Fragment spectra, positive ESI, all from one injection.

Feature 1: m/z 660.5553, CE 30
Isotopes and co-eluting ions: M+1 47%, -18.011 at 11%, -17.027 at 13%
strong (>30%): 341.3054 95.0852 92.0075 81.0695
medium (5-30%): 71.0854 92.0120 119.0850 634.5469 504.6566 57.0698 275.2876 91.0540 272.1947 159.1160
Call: Tentative composition C41H74NO5+. This scan alone may not settle the call. It comes off at 1269 s.

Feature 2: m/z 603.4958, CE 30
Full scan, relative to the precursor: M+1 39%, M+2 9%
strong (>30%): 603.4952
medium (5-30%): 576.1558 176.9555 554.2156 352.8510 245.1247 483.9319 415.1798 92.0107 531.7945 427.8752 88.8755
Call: The ion is C36H68NaO5+. Another ion of the same compound would help confirm this. It comes off at 1270 s.

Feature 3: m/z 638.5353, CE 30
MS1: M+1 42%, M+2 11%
strong (>30%): 102.1275 367.2861 92.0087
medium (5-30%): 88.1117 95.0856 [C7H11+] 83.0851 [C6H11+] 135.1166 [C10H15+] 109.1015 [C8H13+] 67.0542 [C5H7+] 359.3355 74.0960 121.1005 [C9H13+] 111.1160 [C8H15+] 167.2060
Call: The ion is C38H72NO6+. This scan alone may not settle the call. It comes off at 1269 s.

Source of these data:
Sample origin: Mus musculus
Mass spectrometer: Thermo Q Exactive Orbitrap
Sample: strain: 3T3-L1; time: 96 h; treatment: even-chain fatty acid mix (FA 16:0, FA 16:1(9Z)); genotype: wild type; dose: 100 uM; material: differentiated adipocytes (cultured cells)
Dataset: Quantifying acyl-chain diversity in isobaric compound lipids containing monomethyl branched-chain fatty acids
